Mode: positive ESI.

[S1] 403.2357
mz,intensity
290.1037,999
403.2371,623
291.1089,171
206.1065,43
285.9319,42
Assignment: Formula candidates: C26H31N2O2+ (36% of fragment height). RT 681 s.

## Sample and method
The study covers: Bacteria, Fungi
Mass spectrometer: Q Exactive Plus
Setting: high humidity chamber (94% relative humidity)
Material: building material coupon swab
Title: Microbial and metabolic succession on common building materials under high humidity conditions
